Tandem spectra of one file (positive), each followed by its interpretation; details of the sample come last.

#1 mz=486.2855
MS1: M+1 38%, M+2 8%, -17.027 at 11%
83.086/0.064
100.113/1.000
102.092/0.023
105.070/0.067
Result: Ranked ion formulas (unconfirmed): C28H40NO6+ (score 0.90, explains 100%). Assuming C28H40NO6+: fragment formulas: 105.070 C8H9+, 83.086 C6H11+. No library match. Retention time: 1.3 min.

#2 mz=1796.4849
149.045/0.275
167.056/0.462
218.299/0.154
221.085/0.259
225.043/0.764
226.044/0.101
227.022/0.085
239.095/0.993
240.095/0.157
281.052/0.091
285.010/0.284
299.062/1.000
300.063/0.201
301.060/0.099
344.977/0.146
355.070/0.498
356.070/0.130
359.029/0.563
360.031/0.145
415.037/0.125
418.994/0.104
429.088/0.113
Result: Likely siloxane background ion. Retention time: 1.1 min.

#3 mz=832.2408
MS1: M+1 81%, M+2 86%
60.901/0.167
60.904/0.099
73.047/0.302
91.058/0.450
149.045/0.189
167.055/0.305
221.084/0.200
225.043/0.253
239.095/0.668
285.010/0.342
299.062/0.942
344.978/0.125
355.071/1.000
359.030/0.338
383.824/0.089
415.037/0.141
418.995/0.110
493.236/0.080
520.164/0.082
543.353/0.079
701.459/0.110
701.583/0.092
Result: Likely siloxane background ion. Retention time: 0.4 min.

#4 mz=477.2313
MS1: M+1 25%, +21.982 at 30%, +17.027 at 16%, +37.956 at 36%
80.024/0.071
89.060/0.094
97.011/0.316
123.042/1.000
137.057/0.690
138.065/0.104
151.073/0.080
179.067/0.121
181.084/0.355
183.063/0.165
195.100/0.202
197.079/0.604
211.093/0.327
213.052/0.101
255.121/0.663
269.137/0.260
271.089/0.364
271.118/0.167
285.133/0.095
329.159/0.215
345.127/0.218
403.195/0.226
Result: Low-mass fragments fit 89.060 C4H9O2+. No formula scored well. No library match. Retention time: 1.2 min.

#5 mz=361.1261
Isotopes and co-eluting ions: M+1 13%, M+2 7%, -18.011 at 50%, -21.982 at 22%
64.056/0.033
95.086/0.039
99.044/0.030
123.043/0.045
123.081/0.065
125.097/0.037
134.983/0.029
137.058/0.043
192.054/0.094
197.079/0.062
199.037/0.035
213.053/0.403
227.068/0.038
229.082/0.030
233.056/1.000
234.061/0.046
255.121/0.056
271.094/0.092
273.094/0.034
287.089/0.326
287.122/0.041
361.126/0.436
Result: No formula scored well. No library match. Retention time: 1.2 min.

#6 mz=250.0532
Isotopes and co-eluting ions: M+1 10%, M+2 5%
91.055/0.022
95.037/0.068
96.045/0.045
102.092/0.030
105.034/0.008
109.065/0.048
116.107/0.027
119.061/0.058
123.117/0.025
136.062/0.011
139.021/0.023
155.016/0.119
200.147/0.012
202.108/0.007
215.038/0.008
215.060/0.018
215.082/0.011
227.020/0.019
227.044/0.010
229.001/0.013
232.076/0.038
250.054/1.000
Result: Low-mass fragments fit 109.065 C7H9O+, 96.045 C5H6NO+, 91.055 C7H7+. No formula scored well. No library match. Retention time: 1.1 min.

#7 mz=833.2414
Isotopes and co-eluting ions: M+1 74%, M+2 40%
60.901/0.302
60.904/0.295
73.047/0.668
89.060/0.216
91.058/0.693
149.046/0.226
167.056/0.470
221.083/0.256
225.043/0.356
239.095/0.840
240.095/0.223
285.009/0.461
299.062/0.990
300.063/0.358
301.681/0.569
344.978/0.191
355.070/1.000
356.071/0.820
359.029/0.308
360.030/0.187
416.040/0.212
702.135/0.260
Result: Likely siloxane background ion. Retention time: 0.7 min.

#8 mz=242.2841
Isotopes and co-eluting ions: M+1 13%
142.159/0.035 = C9H20N+ loss of C7H16
184.206/0.009
186.222/0.023 = C12H28N+ loss of C4H8
242.284/1.000 = C16H36N+ (precursor)
Result: Tentatively Tetrabutylammonium, CCCC[N+](CCCC)(CCCC)CCCC (C16H36N, [M]+). Retention time: 0.6 min.
Candidates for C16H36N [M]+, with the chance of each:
Tetrabutylammonium, CCCC[N+](CCCC)(CCCC)CCCC, p=0.54
none of these, p=0.46

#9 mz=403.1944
80.024/0.089
95.048/0.078 = C4H8NaO+
121.065/0.082 = C8H9O+
123.042/1.000 = C5H8NaO2+
137.058/0.484 = C6H10NaO2+
138.066/0.123
179.068/0.108 = C8H12NaO3+
181.084/0.264 = C8H14NaO3+
183.063/0.260 = C7H12NaO4+
195.099/0.215 = C9H16NaO3+
197.058/0.093
197.078/0.832 = C8H14NaO4+
199.038/0.135
211.094/0.313 = C9H16NaO4+ loss of C8H16O5
213.053/0.115
216.071/0.077
216.095/0.243
255.121/0.698 = C11H20NaO5+ loss of C6H12O4
269.136/0.109 = C12H22NaO5+ loss of C5H10O4
271.090/0.470
271.119/0.196
329.160/0.300
Result: C17H32NaO9+; most likely C17H32O9 as [M+Na]+. No structure assigned. The spectrum may be mixed. Retention time: 1.2 min.

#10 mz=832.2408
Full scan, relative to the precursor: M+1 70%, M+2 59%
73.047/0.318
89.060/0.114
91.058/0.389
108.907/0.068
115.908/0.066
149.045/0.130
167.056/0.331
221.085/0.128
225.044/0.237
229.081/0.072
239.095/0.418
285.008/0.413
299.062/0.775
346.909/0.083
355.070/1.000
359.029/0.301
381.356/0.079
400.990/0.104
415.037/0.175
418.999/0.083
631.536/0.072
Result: Likely siloxane background ion. Retention time: 1.0 min.

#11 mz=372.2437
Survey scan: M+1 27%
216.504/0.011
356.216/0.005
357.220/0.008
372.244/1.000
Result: The ion is C25H30N3+. Retention time: 1.2 min.

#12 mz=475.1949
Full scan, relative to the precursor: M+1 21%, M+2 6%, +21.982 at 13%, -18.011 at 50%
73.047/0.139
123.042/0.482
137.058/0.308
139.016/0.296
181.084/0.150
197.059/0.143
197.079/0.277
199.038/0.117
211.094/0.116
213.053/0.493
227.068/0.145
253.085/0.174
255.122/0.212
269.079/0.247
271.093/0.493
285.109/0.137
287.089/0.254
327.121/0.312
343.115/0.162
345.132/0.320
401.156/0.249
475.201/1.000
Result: Likely metal adduct ion. Retention time: 1.2 min.

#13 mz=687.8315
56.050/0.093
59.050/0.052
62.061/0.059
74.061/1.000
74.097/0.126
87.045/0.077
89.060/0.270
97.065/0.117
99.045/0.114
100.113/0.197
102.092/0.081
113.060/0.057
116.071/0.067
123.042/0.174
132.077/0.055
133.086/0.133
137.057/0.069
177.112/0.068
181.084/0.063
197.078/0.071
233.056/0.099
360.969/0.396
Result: Low-mass fragments fit 116.071 C5H10NO2+, 113.060 C6H9O2+, 100.113 C6H14N+, 99.045 C5H7O2+, 97.065 C6H9O+, 89.060 C4H9O2+, 87.045 C4H7O2+, 74.097 C4H12N+, 74.061 C3H8NO+, 62.061 C2H8NO+, 59.050 C3H7O+, 56.050 C3H6N+. No formula scored well. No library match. The spectrum may be mixed. Retention time: 1.1 min.

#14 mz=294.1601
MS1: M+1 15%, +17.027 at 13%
58.066/0.014 = C3H8N+
97.011/0.107
98.015/0.045
106.040/0.011
132.056/0.015 = C7H6N3+ loss of C11H14O
133.045/0.020
142.065/0.015 = C10H8N+ loss of C8H12N2O
147.061/0.095
148.062/0.012
161.070/0.065
162.072/0.011
169.076/0.033 = C11H9N2+ loss of C7H11NO
170.097/0.214 = C12H12N+ loss of C6H8N2O
184.112/0.155 = C13H14N+ loss of C5H6N2O
212.107/0.235 = C14H14NO+ loss of C4H6N2
246.103/0.014 = C16H12N3+ loss of C2H8O
247.098/0.014
267.104/0.012
274.109/0.308
276.162/0.010
279.090/0.010
294.160/1.000 = C18H20N3O+ (precursor)
Result: The ion is C18H20N3O+. Retention time: 1.0 min.

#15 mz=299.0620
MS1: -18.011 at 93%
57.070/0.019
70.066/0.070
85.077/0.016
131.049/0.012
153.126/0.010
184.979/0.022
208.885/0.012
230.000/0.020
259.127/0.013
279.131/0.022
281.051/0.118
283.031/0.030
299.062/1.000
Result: Losses from the precursor: H2O to 281.051. Low-mass fragments fit 85.077 C4H9N2+, 70.066 C4H8N+, 57.070 C4H9+. No formula scored well. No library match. Retention time: 0.2 min.

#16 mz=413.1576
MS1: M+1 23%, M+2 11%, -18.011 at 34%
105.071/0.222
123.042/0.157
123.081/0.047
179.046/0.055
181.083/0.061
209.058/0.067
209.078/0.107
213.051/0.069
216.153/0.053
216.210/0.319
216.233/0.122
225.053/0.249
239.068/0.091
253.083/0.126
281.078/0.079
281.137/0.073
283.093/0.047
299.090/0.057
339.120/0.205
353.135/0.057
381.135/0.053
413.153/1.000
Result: Low-mass fragments fit 123.081 C8H11O+, 105.071 C8H9+. No formula scored well. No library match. Retention time: 1.3 min.

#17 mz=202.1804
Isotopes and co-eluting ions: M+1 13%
62.061/0.107 = C2H8NO+ loss of C9H16O
84.082/0.006
85.065/0.013 = C5H9O+ loss of C6H15NO
102.092/0.253 = C5H12NO+ loss of C6H12O
123.117/0.017 = C9H15+ loss of C2H9NO2
145.050/0.014
146.118/0.015 = C7H16NO2+ loss of C4H8
202.180/1.000 = C11H24NO2+ (precursor)
Result: [M+H]+ of C11H23NO2, probably 4-Hydroxy-1-(2-hydroxyethyl)-2,2,6,6-tetramethylpiperidine, CC1(C)CC(O)CC(C)(C)N1CCO. Likely class: Piperidines. Retention time: 1.1 min.
Candidates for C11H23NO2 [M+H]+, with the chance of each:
4-Hydroxy-1-(2-hydroxyethyl)-2,2,6,6-tetramethylpiperidine, CC1(C)CC(O)CC(C)(C)N1CCO, p=0.78
1-(2-hydroxyethyl)-2,2,5,6-tetramethylpiperidin-4-ol, CC1C(O)CC(C)(C)N(CCO)C1C, p=0.04
1-(2-hydroxyethyl)-2,2,5,5-tetramethylpiperidin-4-ol, CC1(C)CN(CCO)C(C)(C)CC1O, p=0.04
none of these, p=0.14

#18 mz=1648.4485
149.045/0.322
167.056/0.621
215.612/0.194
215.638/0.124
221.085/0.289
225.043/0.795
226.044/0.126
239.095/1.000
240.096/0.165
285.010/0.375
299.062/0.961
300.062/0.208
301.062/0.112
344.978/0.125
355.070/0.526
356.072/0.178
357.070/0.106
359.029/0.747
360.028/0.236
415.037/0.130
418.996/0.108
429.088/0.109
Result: Likely siloxane background ion. Retention time: 1.1 min.

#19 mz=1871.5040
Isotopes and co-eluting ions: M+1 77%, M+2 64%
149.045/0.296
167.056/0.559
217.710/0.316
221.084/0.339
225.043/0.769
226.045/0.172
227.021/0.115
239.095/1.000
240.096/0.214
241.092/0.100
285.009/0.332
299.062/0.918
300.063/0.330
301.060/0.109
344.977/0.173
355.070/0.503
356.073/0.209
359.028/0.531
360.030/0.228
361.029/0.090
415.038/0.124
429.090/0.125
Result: Likely siloxane background ion. Retention time: 1.0 min.

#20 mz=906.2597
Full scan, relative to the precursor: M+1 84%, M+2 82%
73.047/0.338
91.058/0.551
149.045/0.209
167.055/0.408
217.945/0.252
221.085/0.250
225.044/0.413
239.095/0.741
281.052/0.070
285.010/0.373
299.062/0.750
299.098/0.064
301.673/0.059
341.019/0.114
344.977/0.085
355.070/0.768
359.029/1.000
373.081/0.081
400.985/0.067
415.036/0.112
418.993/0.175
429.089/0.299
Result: Likely siloxane background ion. Retention time: 0.9 min.

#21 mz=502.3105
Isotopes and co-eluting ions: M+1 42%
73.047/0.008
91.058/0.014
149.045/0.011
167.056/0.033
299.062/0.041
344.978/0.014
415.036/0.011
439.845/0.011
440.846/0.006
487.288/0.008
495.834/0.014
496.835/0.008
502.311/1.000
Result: Likely siloxane background ion. Retention time: 0.9 min.

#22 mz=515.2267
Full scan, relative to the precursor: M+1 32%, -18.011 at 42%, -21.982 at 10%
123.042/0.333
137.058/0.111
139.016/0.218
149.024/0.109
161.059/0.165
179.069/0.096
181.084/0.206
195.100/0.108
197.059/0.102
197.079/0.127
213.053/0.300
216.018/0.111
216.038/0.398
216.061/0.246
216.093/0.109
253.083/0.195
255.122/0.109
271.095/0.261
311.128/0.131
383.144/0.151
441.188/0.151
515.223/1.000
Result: No formula scored well. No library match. Retention time: 1.3 min.

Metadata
Species: Danio rerio
Acquired on: Thermo Q Exactive HF-X Orbitrap
Preparation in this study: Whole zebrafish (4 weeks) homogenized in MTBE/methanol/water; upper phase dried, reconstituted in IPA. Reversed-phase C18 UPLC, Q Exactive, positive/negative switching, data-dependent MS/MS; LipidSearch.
Sample metadata: method: reversed phase C18, positive/negative switching, lipidomics; time: 4 weeks; genotype: tango2 mutant; material: muscle; chromatography: Reversed phase; ACQUITY UPLC BEH C18 (100 x 2.1mm,1.7um)
Data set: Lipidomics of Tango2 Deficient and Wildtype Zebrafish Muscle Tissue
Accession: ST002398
